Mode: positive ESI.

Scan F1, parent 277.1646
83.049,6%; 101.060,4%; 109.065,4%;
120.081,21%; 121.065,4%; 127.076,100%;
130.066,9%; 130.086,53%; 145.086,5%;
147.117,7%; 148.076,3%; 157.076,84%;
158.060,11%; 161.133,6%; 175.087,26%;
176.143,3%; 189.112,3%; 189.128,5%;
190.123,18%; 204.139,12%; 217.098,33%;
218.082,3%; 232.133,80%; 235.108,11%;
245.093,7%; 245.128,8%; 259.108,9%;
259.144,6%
By mass alone: 157.076 C10H9N2+, 130.086 C6H12NO2+, 130.066 C9H8N+, 127.076 C7H11O2+, 120.081 C8H10N+, 83.049 C5H7O+. Often a marker: 120.081 (phenylalanine immonium); isomers are possible. No confident formula. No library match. RT = 4.4 min

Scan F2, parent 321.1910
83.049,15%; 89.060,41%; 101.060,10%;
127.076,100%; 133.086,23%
Ion formula probably C15H29O7+. RT = 4.4 min.
Ranked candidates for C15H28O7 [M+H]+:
- CC=C(C)C(=O)OCCOCCOCCOCCOCCO, p=7%
- CC(C)=CC(=O)OCCOCCOCCOCCOCCO, p=4%
- 1,4,7,10,13,16-hexaoxacyclohenicosan-17-one, O=C1CCCCOCCOCCOCCOCCOCCO1, p=3%
- something else, p=86%
Peaks:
- m/z 83.049 C5H7O+
- m/z 89.060 C4H9O2+
- m/z 101.060 C5H9O2+
- m/z 127.076 C7H11O2+ (C8H18O5 lost)
- m/z 133.086 C6H13O3+ (C9H16O4 lost)

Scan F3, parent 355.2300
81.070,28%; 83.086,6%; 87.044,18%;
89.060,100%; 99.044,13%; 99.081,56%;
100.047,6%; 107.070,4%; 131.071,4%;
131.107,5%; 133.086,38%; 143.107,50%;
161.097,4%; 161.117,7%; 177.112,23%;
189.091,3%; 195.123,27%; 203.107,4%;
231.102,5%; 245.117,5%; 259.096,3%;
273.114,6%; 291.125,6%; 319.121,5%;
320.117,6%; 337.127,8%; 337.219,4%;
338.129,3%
By mass alone: 161.117 C8H17O3+, 143.107 C8H15O2+, 133.086 C6H13O3+, 99.081 C6H11O+, 99.044 C5H7O2+, 89.060 C4H9O2+, 87.044 C4H7O2+, 83.086 C6H11+, 81.070 C6H9+. Often a marker: 133.086 (polyethylene glycol unit), 89.060 (polyethylene glycol unit); isomers are possible. No confident formula. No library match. RT = 4.4 min

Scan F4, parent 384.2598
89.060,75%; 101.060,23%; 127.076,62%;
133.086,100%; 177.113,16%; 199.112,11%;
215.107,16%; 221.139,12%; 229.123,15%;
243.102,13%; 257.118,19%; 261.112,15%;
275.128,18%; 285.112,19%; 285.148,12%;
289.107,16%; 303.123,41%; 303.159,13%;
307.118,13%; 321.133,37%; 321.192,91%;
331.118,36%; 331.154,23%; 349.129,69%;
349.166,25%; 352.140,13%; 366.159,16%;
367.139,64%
Ion C17H38NO8+, likely [M+NH4]+ of C17H34O8; structure open. Some main peaks are unassigned, so the spectrum may be mixed. RT = 4.4 min

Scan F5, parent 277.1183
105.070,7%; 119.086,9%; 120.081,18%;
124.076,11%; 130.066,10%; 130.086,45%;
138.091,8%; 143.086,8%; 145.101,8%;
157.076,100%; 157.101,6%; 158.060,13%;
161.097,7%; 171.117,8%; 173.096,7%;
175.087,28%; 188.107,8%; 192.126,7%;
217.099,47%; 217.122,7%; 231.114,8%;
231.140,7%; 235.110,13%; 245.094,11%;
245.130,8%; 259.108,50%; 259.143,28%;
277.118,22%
Ion C14H17N2O4+, likely [M+H]+ of C14H16N2O4; structure open. RT = 4.4 min.
Peaks:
- m/z 105.070 C8H9+ (C6H8N2O4 lost)
- m/z 119.086 C9H11+ (C5H6N2O4 lost)
- m/z 120.081 C8H10N+ (C6H7NO4 lost)
- m/z 124.076 C7H10NO+ (C7H7NO3 lost)
- m/z 130.066 C9H8N+ (C5H9NO4 lost)
- m/z 130.086 C6H12NO2+ (C8H5NO2 lost)
- m/z 138.091 C8H12NO+ (C6H5NO3 lost)
- m/z 143.086 C11H11+ (C3H6N2O4 lost)
- m/z 145.101 C11H13+ (C3H4N2O4 lost)
- m/z 157.076 C10H9N2+ (C4H8O4 lost)
- m/z 157.101 C12H13+ (C2H4N2O4 lost)
- m/z 158.060 C10H8NO+ (C4H9NO3 lost)
- m/z 161.097 C11H13O+ (C3H4N2O3 lost)
- m/z 171.117 C13H15+ (CH2N2O4 lost)
- m/z 173.096 C12H13O+ (C2H4N2O3 lost)
- m/z 175.087 C10H11N2O+ (C4H6O3 lost)
- m/z 188.107 C12H14NO+ (C2H3NO3 lost)
- m/z 231.114 C13H15N2O2+ (CH2O2 lost)
- m/z 259.108 C14H15N2O3+ (H2O lost)
- m/z 277.118 C14H17N2O4+ precursor

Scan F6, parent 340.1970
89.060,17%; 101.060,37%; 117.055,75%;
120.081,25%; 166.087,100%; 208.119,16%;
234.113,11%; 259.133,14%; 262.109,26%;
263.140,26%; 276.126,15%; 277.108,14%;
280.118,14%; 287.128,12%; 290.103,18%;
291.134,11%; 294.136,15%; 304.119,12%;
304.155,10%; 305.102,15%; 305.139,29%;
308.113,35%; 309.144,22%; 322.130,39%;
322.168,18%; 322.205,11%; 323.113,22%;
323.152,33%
Ion formula probably C14H30NO8+. A better scan would help confirm this. RT = 4.4 min

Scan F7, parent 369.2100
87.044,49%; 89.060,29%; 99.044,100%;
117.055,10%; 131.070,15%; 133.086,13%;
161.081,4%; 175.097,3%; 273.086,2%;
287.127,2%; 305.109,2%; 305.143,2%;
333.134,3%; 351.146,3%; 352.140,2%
Formula candidates: C20H33O4S+ 0.66. If C20H33O4S+: peaks explained: 161.081 C7H13O4+, 131.070 C6H11O3+, 117.055 C5H9O3+, 99.044 C5H7O2+, 87.044 C4H7O2+. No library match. RT = 4.4 min

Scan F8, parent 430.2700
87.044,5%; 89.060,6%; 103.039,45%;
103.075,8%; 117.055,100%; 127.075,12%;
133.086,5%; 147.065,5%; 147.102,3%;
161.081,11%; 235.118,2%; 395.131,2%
By mass alone: 161.081 C7H13O4+, 133.086 C6H13O3+, 127.075 C7H11O2+, 117.055 C5H9O3+, 103.075 C5H11O2+, 103.039 C4H7O3+, 89.060 C4H9O2+, 87.044 C4H7O2+. Formula candidates: C24H36N3O4+ 0.16. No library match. RT = 4.5 min

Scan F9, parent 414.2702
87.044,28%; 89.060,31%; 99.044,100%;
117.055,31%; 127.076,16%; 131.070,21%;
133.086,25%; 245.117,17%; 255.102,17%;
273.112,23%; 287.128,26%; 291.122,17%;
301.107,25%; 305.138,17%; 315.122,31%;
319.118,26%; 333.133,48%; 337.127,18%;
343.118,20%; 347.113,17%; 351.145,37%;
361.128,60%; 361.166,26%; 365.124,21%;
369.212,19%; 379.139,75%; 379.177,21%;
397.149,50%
Ion C18H40NO9+, likely [M+NH4]+ of C18H36O9; structure open. Some main peaks are unassigned, so the spectrum may be mixed. RT = 4.5 min

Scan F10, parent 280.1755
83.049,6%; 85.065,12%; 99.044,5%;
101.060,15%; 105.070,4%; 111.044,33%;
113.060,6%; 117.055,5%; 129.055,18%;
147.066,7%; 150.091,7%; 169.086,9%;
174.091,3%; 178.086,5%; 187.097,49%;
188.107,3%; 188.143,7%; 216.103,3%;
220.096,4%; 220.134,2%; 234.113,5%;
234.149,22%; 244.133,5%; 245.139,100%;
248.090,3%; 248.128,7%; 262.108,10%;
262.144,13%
Likely magnesium adduct ion: MgC14H26NO3+. RT = 4.5 min

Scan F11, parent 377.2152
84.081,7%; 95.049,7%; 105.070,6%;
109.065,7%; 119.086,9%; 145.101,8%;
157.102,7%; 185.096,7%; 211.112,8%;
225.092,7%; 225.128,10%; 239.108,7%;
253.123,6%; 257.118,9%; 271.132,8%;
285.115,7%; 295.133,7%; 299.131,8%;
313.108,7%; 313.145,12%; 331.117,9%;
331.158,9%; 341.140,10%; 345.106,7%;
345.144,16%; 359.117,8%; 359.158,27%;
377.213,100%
By mass alone: 157.102 C12H13+, 145.101 C11H13+, 119.086 C9H11+, 109.065 C7H9O+, 105.070 C8H9+, 95.049 C6H7O+, 84.081 C5H10N+. Often a marker: 84.081 (lysine or pipecolate immonium); isomers are possible. No confident formula. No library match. RT = 4.5 min

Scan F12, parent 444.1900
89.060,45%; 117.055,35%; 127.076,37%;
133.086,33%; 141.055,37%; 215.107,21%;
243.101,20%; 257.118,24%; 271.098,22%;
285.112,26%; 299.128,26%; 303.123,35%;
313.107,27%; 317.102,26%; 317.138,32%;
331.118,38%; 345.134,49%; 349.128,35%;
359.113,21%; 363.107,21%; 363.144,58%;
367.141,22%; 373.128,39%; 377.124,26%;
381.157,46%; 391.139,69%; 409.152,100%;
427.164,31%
Losses from the precursor: NH3 to 427.164. By mass alone: 141.055 C7H9O3+, 133.086 C6H13O3+, 127.076 C7H11O2+, 117.055 C5H9O3+, 89.060 C4H9O2+. Often a marker: 133.086 (polyethylene glycol unit), 89.060 (polyethylene glycol unit); isomers are possible. No confident formula. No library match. RT = 4.5 min

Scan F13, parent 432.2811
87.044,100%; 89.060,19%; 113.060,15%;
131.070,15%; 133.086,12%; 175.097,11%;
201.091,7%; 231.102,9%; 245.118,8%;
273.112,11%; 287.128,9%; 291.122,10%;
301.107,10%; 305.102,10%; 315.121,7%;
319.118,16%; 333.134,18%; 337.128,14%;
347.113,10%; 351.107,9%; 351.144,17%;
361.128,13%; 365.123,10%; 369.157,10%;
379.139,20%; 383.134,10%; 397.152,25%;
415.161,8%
Likely Nonaethylene glycol, OCCOCCOCCOCCOCCOCCOCCOCCOCCO or a close isomer (C18H38O10, [M+NH4]+). RT = 4.5 min.
Ranked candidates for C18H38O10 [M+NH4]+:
- Nonaethylene glycol, OCCOCCOCCOCCOCCOCCOCCOCCOCCO, p=28%
- something else, p=72%
Peaks:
- m/z 87.044 C4H7O2+
- m/z 89.060 C4H9O2+
- m/z 113.060 C6H9O2+
- m/z 131.070 C6H11O3+
- m/z 133.086 C6H13O3+
- m/z 175.097 C8H15O4+
- m/z 201.091 C13H13O2+
- m/z 231.102 C14H15O3+

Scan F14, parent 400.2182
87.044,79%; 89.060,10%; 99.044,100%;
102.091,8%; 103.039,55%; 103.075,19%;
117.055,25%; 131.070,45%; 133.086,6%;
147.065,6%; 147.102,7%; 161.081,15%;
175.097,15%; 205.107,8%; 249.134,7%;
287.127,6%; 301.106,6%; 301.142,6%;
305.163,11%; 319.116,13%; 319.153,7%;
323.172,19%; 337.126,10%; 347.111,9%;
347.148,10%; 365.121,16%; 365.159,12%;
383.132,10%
Tentatively O=C(O)CCOCCOCCOCCOCCOCCOCCC(=O)O or a related isomer (C16H30O10, [M+NH4]+). RT = 4.6 min.
Ranked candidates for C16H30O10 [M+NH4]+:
- O=C(O)CCOCCOCCOCCOCCOCCOCCC(=O)O, p=14%
- COC(=O)COCCOCCOCCOCCOCCOCC(=O)OC, p=4%
- something else, p=82%
Peaks:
- m/z 87.044 C4H7O2+
- m/z 89.060 C4H9O2+
- m/z 99.044 C5H7O2+
- m/z 103.039 C4H7O3+
- m/z 103.075 C5H11O2+
- m/z 117.055 C5H9O3+
- m/z 131.070 C6H11O3+
- m/z 133.086 C6H13O3+
- m/z 147.065 C6H11O4+
- m/z 147.102 C7H15O3+
- m/z 161.081 C7H13O4+
- m/z 175.097 C8H15O4+
- m/z 205.107 C9H17O5+ (C7H17NO5 lost)
- m/z 249.134 C11H21O6+ (C5H13NO4 lost)
- m/z 323.172 C14H27O8+ (C2H7NO2 lost)

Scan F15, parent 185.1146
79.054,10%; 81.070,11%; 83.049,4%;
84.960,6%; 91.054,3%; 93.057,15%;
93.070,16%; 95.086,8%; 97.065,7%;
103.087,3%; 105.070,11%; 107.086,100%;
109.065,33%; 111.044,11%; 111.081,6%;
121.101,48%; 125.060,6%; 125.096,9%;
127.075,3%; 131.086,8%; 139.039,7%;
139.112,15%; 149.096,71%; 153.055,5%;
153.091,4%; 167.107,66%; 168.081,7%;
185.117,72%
By mass alone: 125.060 C7H9O2+, 111.081 C7H11O+, 111.044 C6H7O2+, 109.065 C7H9O+. No confident formula. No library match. RT = 4.6 min

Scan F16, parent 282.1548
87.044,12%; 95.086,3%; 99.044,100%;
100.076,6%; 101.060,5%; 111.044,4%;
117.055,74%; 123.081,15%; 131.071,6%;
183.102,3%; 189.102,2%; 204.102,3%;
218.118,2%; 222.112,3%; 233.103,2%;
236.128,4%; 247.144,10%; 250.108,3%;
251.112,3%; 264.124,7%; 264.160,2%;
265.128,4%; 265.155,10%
Ion C11H24NO7+, likely [M+NH4]+ of C11H20O7; structure open. RT = 4.6 min.
Peaks:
- m/z 87.044 C4H7O2+ (C7H17NO5 lost)
- m/z 99.044 C5H7O2+ (C6H17NO5 lost)
- m/z 101.060 C5H9O2+ (C6H15NO5 lost)
- m/z 117.055 C5H9O3+ (C6H15NO4 lost)
- m/z 123.081 C8H11O+ (C3H13NO6 lost)
- m/z 131.071 C6H11O3+ (C5H13NO4 lost)

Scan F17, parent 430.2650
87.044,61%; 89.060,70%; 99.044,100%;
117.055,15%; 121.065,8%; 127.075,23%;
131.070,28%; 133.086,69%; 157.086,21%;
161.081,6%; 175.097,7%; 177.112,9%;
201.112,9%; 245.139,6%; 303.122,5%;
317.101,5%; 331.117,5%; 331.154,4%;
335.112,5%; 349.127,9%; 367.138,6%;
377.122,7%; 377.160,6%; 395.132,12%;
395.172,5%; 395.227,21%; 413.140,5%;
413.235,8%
Tentatively COC(=O)CCOCCOCCOCCOCCOCCOCCOCCO or a related isomer (C18H36O10, [M+NH4]+). RT = 4.6 min.
Ranked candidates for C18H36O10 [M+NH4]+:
- COC(=O)CCOCCOCCOCCOCCOCCOCCOCCO, p=27%
- something else, p=73%
Peaks:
- m/z 87.044 C4H7O2+
- m/z 89.060 C4H9O2+
- m/z 99.044 C5H7O2+
- m/z 117.055 C5H9O3+
- m/z 121.065 C8H9O+
- m/z 127.075 C7H11O2+
- m/z 131.070 C6H11O3+
- m/z 133.086 C6H13O3+
- m/z 157.086 C8H13O3+
- m/z 161.081 C7H13O4+
- m/z 175.097 C8H15O4+
- m/z 177.112 C8H17O4+
- m/z 201.112 C10H17O4+
- m/z 395.227 C18H35O9+ (H2O + NH3 lost)

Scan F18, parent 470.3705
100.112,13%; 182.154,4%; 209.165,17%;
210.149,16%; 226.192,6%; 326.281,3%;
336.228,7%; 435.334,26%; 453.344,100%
Tentatively O=C1CCCCC(=O)NCCCCCCNC(=O)CCCCC(=O)NCCCCCCN1 (C24H44N4O4, [M+NH4]+). Likely class: Lactams. RT = 4.7 min.
Ranked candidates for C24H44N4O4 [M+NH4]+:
- O=C1CCCCC(=O)NCCCCCCNC(=O)CCCCC(=O)NCCCCCCN1, p=68%
- something else, p=32%
Peaks:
- m/z 100.112 C6H14N+
- m/z 209.165 C12H21N2O+
- m/z 210.149 C12H20NO2+
- m/z 226.192 C12H24N3O+
- m/z 435.334 C24H43N4O3+ (H2O + NH3 lost)
- m/z 453.344 C24H45N4O4+ (NH3 lost)

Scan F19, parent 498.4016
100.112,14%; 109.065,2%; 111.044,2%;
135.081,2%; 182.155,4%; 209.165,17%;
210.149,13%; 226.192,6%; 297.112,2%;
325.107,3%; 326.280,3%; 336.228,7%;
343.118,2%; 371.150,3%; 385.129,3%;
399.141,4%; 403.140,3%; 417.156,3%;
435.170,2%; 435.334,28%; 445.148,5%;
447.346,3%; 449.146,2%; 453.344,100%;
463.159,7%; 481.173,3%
Ion formula probably C25H56NO8+. The call may need more than this one scan. RT = 4.7 min.
Ranked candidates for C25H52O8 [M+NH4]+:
- CCCCCCCCCCCOCCOCCOCCOCCOCCOCCOCCO, p=35%
- something else, p=65%
Peaks:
- m/z 182.155 C11H20NO+
- m/z 210.149 C12H20NO2+
- m/z 435.334 C23H47O7+ (C2H9NO lost)
- m/z 453.344 C23H49O8+ (C2H7N lost)

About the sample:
Source given for the study: environmental samples
Mass spectrometer: Q Exactive
Preparation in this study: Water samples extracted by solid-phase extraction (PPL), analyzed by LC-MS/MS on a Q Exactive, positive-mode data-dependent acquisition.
Setting: coral reef, Moorea
Extract: solid-phase extraction (PPL)
Material: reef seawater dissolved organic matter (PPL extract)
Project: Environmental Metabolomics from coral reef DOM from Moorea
